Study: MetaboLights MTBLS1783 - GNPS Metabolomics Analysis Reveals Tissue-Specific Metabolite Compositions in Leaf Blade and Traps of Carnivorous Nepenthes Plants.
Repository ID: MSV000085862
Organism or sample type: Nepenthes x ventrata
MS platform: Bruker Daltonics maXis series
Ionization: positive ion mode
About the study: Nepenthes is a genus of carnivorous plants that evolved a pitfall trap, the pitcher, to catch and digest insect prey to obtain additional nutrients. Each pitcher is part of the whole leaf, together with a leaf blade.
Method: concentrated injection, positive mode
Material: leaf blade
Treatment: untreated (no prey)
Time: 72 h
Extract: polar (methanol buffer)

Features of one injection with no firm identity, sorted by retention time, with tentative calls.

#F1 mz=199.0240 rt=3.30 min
strong (>30%): 153.0187 [C7H5O4+ (loss of CH2O2)]
medium (5-30%): 57.0327 57.0687 67.0208 67.9353 68.9963 [C3HO2+ (loss of C5H6O4)] 69.0322 [C4H5O+ (loss of C4H2O5)] 72.9360 73.9442 113.9614 125.0117 128.9495 135.9439 145.0470 145.9416 146.9616 153.9563 154.0202 154.9641 176.9706 177.9566
weak (<5%): 146.9819
Likely formula C8H6O6 ([M+H]+, ion C8H7O6+). This scan alone may not settle the call. (p = 0.72)

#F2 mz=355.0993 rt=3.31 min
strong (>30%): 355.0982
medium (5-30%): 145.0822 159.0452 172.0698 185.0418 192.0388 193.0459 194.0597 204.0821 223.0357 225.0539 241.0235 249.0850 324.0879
Best ion formula, uncertain: C14H20NaO9+.

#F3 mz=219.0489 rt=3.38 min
strong (>30%): 45.0329 [C2H5O+ (loss of C6H6O6)] 61.0292 [C2H5O2+ (loss of C6H6O5)] 71.0125 [C3H3O2+ (loss of C5H8O5)] 75.0440 [C3H7O2+ (loss of C5H4O5)] 87.0435 [C4H7O2+ (loss of C4H4O5)] 103.0388 [C4H7O3+ (loss of C4H4O4)] 159.0282 [C6H7O5+ (loss of C2H4O2)]
medium (5-30%): 47.0494 [C2H7O+ (loss of C6H4O6)] 48.0438 48.9532 56.0488 57.0735 72.0443 89.0232 [C3H5O3+ (loss of C5H6O4)] 90.0549 95.0523 104.0416 109.0640 131.0338 [C5H7O4+ (loss of C3H4O3)] 160.0321 184.0966 187.0221 [C7H7O6+ (loss of CH4O)]
Likely formula C8H10O7 ([M+H]+, ion C8H11O7+). (p = 0.85)

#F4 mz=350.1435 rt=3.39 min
strong (>30%): 111.0440 [C6H7O2+] 139.0371 171.0648 [C8H11O4+ (loss of C6H13NO5)]
medium (5-30%): 61.0292 [C2H5O2+] 68.9980 [C3HO2+] 81.0329 [C5H5O+] 85.0297 93.0331 [C6H5O+] 94.0376 109.0284 [C6H5O2+] 112.0485 114.9806 125.0580 127.0396 [C6H7O3+] 141.0174 [C6H5O4+] 145.0503 [C6H9O4+] 169.0487 [C8H9O4+ (loss of C6H15NO5)] 170.0543 172.0643 207.0961 229.0492 290.9646
Likely formula C14H20O9 ([M+NH4]+, ion C14H24NO9+). (p = 1.00).
Candidates for C14H20O9 [M+NH4]+, with the chance of each: Koaburaside, COc1cc(OC2OC(CO)C(O)C(O)C2O)cc(OC)c1O, p=19%; Leonuriside A, COc1cc(O)cc(OC)c1OC1OC(CO)C(O)C(O)C1O, p=4%; COc1ccc(O)c(OC2OC(CO)C(O)C(O)C2O)c1OC, p=4%; something else, p=73%

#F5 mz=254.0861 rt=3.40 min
strong (>30%): 159.0287 [C6H7O5+ (loss of C2H9NO3)] 219.0489 [C8H11O7+ (loss of H2O + NH3)]
medium (5-30%): 45.0343 [C2H5O+] 47.0316 59.0112 61.0280 [C2H5O2+ (loss of C6H11NO6)] 70.9186 71.0130 [C3H3O2+ (loss of C5H13NO6)] 75.0432 [C3H7O2+ (loss of C5H9NO6)] 77.0547 80.0509 93.0541 [C3H9O3+ (loss of C5H7NO5)] 103.0381 [C4H7O3+ (loss of C4H9NO5)] 103.0885 108.0361 121.0477 131.0326 [C5H7O4+ (loss of C3H9NO4)] 160.0299 165.9843 182.9722 188.9252 220.0540
Best ion formula, uncertain: C8H16NO8+. (p = 0.84).
Candidates for C8H12O8 [M+NH4]+, with the chance of each: 6-acetyloxy-glucuronic acid, CC(=O)OC1OC(C(=O)O)C(O)C(O)C1O, p=17%; 2-(1-carboxyethoxy)-3-methoxybutanedioic acid, COC(C(=O)O)C(OC(C)C(=O)O)C(=O)O, p=4%; something else, p=79%

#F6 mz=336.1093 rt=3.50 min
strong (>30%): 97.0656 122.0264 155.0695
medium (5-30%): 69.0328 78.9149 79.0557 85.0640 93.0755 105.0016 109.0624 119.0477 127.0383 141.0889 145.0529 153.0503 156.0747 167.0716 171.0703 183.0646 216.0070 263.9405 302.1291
Fragments with one fitting formula: 97.0656 C6H9O+.

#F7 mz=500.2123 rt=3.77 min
strong (>30%): 137.0585 [C8H9O2+]
medium (5-30%): 107.0471 127.0374 [C6H7O3+] 138.0634 155.9530 213.0890 [C14H13O2+] 274.1076 [C15H16NO4+] 291.0322 [C10H11O10+] 306.0214 364.0392
weak (<5%): 188.0654
Likely formula C23H30O11 ([M+NH4]+, ion C23H34NO11+). This scan alone may not settle the call. (p = 0.88).
Candidates for C23H30O11 [M+NH4]+, with the chance of each: Hovetrichoside A, COc1cc(C(CO)C(OC2OC(CO)C(O)C(O)C2O)c2ccc(O)c(OC)c2)ccc1O, p=9%; COc1cc(C(CO)C(O)c2ccc(OC3OC(CO)C(O)C(O)C3O)c(OC)c2)ccc1O, p=9%; something else, p=82%

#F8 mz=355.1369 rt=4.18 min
strong (>30%): 147.0799 [C10H11O+] 175.0752 [C11H11O2+ (loss of C6H12O6)] 193.0853 [C11H13O3+ (loss of C6H10O5)]
medium (5-30%): 91.0536 [C7H7+] 105.0704 [C8H9+] 105.0860 119.0853 [C9H11+] 132.0535 174.9995 176.0810 182.9855 194.0897
weak (<5%): 128.0598 131.0701 [C6H11O3+] 133.0651 [C9H9O+] 145.1032 148.0794 154.9569 165.0146 177.0791 188.0425 199.9789
Likely formula C17H22O8 ([M+H]+, ion C17H23O8+). (p = 0.82).
Candidates for C17H22O8 [M+H]+, with the chance of each: CC1CC(=O)c2c(O)cccc2C1OC1OC(CO)C(O)C(O)C1O, p=10%; Cc1ccc(OC2OC(CO)C(O)C(O)C2O)c2c1CC(C)OC2=O (in silico), p=3%; something else, p=87%

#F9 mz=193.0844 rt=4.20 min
strong (>30%): 147.0801 [C10H11O+ (loss of CH2O2)] 175.0742 [C11H11O2+ (loss of H2O)]
medium (5-30%): 79.0546 [C6H7+ (loss of C5H6O3)] 91.0530 [C7H7+ (loss of C4H6O3)] 92.0527 103.0540 [C8H7+ (loss of C3H6O3)] 104.0591 107.0476 [C7H7O+ (loss of C4H6O2)] 115.0525 117.0688 [C9H9+ (loss of C2H4O3)] 118.9439 119.0520 119.0854 [C9H11+ (loss of C2H2O3)] 120.0136 131.0517 133.0614 138.0795 140.0571 147.0586 148.0827 176.0787 180.0649
Likely formula C11H12O3 ([M+H]+, ion C11H13O3+). This scan alone may not settle the call. (p = 0.77)

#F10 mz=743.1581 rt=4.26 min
strong (>30%): 139.0391 [C7H7O3+]
medium (5-30%): 99.9534 123.0436 [C7H7O2+] 139.0644 140.0459 163.0384 [C9H7O3+] 179.0342 [C9H7O4+] 245.0422 255.0660 257.0429 259.0608 271.0623 [C12H15O5S+] 283.0589 287.0550 [C15H11O6+] 299.0542 [C16H11O6+] 301.0690 302.0752 311.0540 421.0954 439.0992 440.1028 743.1658 [C35H35O16S+ (precursor)]
Best ion formula, uncertain: C35H35O16S+. This scan alone may not settle the call. (p = 0.79)

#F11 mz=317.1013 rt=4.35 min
strong (>30%): 135.0433 [C8H7O2+ (loss of C9H10O4)] 203.0695 [C12H11O3+ (loss of C5H6O3)] 227.0705 [C14H11O3+ (loss of C3H6O3)] 256.0743 257.0817 [C15H13O4+ (loss of C2H4O2)]
medium (5-30%): 73.0290 [C3H5O2+] 97.0274 [C5H5O2+] 102.0915 121.0290 [C7H5O2+ (loss of C10H12O4)] 131.0487 [C9H7O+ (loss of C8H10O5)] 159.0407 196.0524 [C13H8O2+•] 199.0721 201.0521 204.0729 211.0766 212.0482 229.0843 [C14H13O3+ (loss of C3H4O3)] 230.0849 239.0715 253.0863 [C16H13O3+ (loss of CH2O2 + H2O)] 281.0790 [C17H13O4+ (loss of 2 H2O)]
Likely formula C17H16O6 ([M+H]+, ion C17H17O6+). (p = 0.84).
Candidates for C17H16O6 [M+H]+, with the chance of each: CC1(C)OC(CC(=O)O)CC2=C1C(=O)c1c(O)cccc1C2=O, p=4%; COc1cccc2c1C(=O)C1=C(CC(CC(=O)O)OC1C)C2=O, p=4%; COC(=O)CC1CC2=C(C(=O)c3c(O)cccc3C2=O)C(C)O1, p=4%; something else, p=88%

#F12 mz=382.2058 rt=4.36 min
strong (>30%): 125.0617 185.1170 [C10H17O3+ (loss of C6H15NO6)] 203.1300 [C13H17NO+•]
medium (5-30%): 69.0253 81.0350 83.0483 [C5H7O+] 85.0358 87.0436 [C4H7O2+] 95.0848 [C7H11+] 97.0652 [C6H9O+] 99.0463 107.0862 [C8H11+] 112.0474 113.0581 115.0375 [C5H7O3+] 117.0554 [C5H9O3+] 125.0963 [C8H13O+] 139.1157 149.0954 [C10H13O+] 185.1389 203.1580 270.9868
Best ion formula, uncertain: C16H32NO9+. (p = 0.80)

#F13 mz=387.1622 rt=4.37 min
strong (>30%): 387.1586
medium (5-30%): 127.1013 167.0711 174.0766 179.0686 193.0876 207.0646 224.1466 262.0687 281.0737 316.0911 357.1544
Best ion formula, uncertain: C16H28NaO9+. Another ion of the same compound would help confirm this.

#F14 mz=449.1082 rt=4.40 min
strong (>30%): 287.0551 [C15H11O6+ (loss of C6H10O5)]
medium (5-30%): 105.0460 244.1726 260.9922 288.0618 [C15H12O6+•] 449.1038 [C21H21O11+ (precursor)]
weak (<5%): 72.0797 166.0798 173.0652 189.0579 219.2073 261.9914 269.0077 285.9527 301.9984 447.1994
The ion is C21H21O11+. This scan alone may not settle the call. (p = 0.97)

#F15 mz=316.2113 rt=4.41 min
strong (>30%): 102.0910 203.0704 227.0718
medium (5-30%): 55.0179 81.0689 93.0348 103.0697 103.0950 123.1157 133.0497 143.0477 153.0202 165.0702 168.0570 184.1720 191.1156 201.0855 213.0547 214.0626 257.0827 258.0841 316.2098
The ion is C16H30NO5+. This scan alone may not settle the call.

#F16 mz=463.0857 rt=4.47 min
strong (>30%): 287.0554 [C15H11O6+ (loss of C6H8O6)]
medium (5-30%): 85.0283 [C4H5O2+] 288.0553 289.0571 463.0846 [C21H19O12+ (precursor)]
weak (<5%): 137.0258 167.0522 257.0350 270.0540 279.8199 289.7718 347.0960 445.2145 447.0877
Tentatively Scutellarein-7-glucuronide, O=C(O)C1OC(Oc2cc3oc(-c4ccc(O)cc4)cc(=O)c3c(O)c2O)C(O)C(O)C1O or a related isomer (C21H18O12, [M+H]+). Likely class: Flavonoids. This scan alone may not settle the call. (p = 0.55).
Candidates, with the chance of each: Scutellarein-7-glucuronide, O=C(O)C1OC(Oc2cc3oc(-c4ccc(O)cc4)cc(=O)c3c(O)c2O)C(O)C(O)C1O as [M+H]+, p=26%; O=C(O)C1OC(Oc2cc3c(O)cc(O)cc3[o+]c2-c2ccc(O)c(O)c2)C(O)C(O)C1O as [M]+, p=12%; O=C(O)C1OC(Oc2cc(O)c3cc(O)c(-c4ccc(O)c(O)c4)[o+]c3c2)C(O)C(O)C1O as [M]+, p=7%; O=C(O)C1OC(Oc2cc(-c3[o+]c4cc(O)cc(O)c4cc3O)ccc2O)C(O)C(O)C1O as [M]+, p=5%; Luteolin 3'-o-glucuronide, O=C(O)C1OC(Oc2cc(-c3cc(=O)c4c(O)cc(O)cc4o3)ccc2O)C(O)C(O)C1O as [M+H]+, p=3%; something else, p=47%

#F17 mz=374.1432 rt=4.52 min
strong (>30%): 145.0289 [C9H5O2+] 177.0547 [C10H9O3+ (loss of C6H15NO6)] 195.0631 [C10H11O4+ (loss of C6H13NO5)]
medium (5-30%): 57.0398 113.0243 115.0409 117.0338 [C8H5O+] 123.0567 125.0191 127.0395 [C6H7O3+] 128.0434 134.0325 149.0593 [C9H9O2+] 169.0130 [C7H5O5+] 177.0844 178.0552 183.0432 [C12H7O2+ (loss of C4H17NO7)] 196.0716 [C10H12O4+•] 219.0568 256.0055 264.0990 283.1205
Likely formula C16H20O9 ([M+NH4]+, ion C16H24NO9+). (p = 0.78)

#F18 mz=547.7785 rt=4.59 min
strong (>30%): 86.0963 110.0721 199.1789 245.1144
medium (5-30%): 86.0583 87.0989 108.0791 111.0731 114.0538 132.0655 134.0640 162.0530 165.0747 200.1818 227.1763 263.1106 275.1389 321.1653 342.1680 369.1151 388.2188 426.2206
Fragments with one fitting formula: 132.0655 C5H10NO3+, 86.0963 C5H12N+.

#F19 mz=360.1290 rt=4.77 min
strong (>30%): 163.0383 [C9H7O3+ (loss of C6H15NO6)] 181.0495 [C9H9O4+ (loss of C6H13NO5)]
medium (5-30%): 46.0260 81.9603 83.0118 [C4H3O2+] 85.0273 [C4H5O2+] 97.0277 [C5H5O2+] 107.0485 [C7H7O+] 109.0274 [C6H5O2+] 119.0487 [C8H7O+] 127.0392 [C6H7O3+] 129.8604 135.0431 [C8H7O2+] 136.0472 145.0293 145.0466 146.0331 164.0401 180.0651 [C9H10NO3+ (loss of C6H12O6)]
weak (<5%): 89.0363 142.0310 159.0477
[M+NH4]+ of C15H18O9; probably Glucocaffeic acid, O=C(O)C=Cc1ccc(OC2OC(CO)C(O)C(O)C2O)c(O)c1 or a near isomer. (p = 0.89).
Candidates for C15H18O9 [M+NH4]+, with the chance of each: Glucocaffeic acid, O=C(O)C=Cc1ccc(OC2OC(CO)C(O)C(O)C2O)c(O)c1, p=22%; Caffeic acid 3-glucoside, O=C(O)C=Cc1ccc(O)c(OC2OC(CO)C(O)C(O)C2O)c1, p=21%; Caffeic acid hexoside, O=C(C=Cc1ccc(O)c(O)c1)OC1OC(CO)C(O)C(O)C1O, p=11%; something else, p=46%

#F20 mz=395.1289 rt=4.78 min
strong (>30%): 235.0593 [C12H11O5+ (loss of C5H13NaO4)] 395.1330 [C17H24NaO9+ (precursor)]
medium (5-30%): 88.0404 91.0534 [C7H7+] 95.0461 [C4H8NaO+] 109.0288 [C6H5O2+] 119.0494 [C8H7O+] 120.0573 [C8H8O+•] 151.0371 [C6H8NaO3+] 151.0736 [C7H12NaO2+] 153.0837 163.0784 172.2126 193.0477 205.9654 234.9681 323.9929
weak (<5%): 85.0273 [C4H5O2+] 227.9870
Best ion formula, uncertain: C17H24NaO9+. This scan alone may not settle the call. (p = 0.81).
Candidates for C17H24O9 [M+Na]+, with the chance of each: 1-[(pentanoyl)-phloroglucinyl]-glucopyranoside, CCCCC(=O)c1c(O)cc(O)cc1OC1OC(CO)C(O)C(O)C1O, p=10%; COc1cccc(OC)c1CCC(=O)OC1OC(CO)C(O)C(O)C1O, p=3%; something else, p=87%

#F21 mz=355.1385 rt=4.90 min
strong (>30%): 175.0774 193.0861 [C11H13O3+ (loss of C6H10O5)]
medium (5-30%): 71.0489 [C4H7O+] 85.0271 [C4H5O2+] 86.0311 89.0651 96.0894 97.0293 [C5H5O2+] 105.0706 [C8H9+] 119.0830 123.0432 [C7H7O2+] 127.0375 [C6H7O3+] 129.0717 135.0642 [C5H11O4+] 137.0683 145.0454 151.0469 160.0503 164.0820 [C10H12O2+•] 193.0410 193.1363 194.0901
Likely formula C17H22O8 ([M+H]+, ion C17H23O8+). (p = 0.80)

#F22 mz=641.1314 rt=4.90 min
strong (>30%): 303.0502 [C15H11O7+]
medium (5-30%): 85.0284 [C4H5O2+] 159.0279 [C6H7O5+] 304.0532 465.1021 [C21H21O12+ (loss of C6H8O6)] 641.1353 [C27H29O18+ (precursor)]
weak (<5%): 95.0138 97.0260 113.0227 132.0336 136.0623 276.0654 303.1146 305.0459 429.1093 432.1759 465.3905 466.1054 479.0733 584.4006 599.0820
Tentatively Nelumboside, O=C(O)C1OC(Oc2c(-c3ccc(O)c(O)c3)oc3cc(O)cc(O)c3c2=O)C(O)C(O)C1OC1OC(CO)C(O)C(O)C1O or a related isomer (C27H28O18, [M+H]+). Likely class: Flavonoids. (p = 0.52)
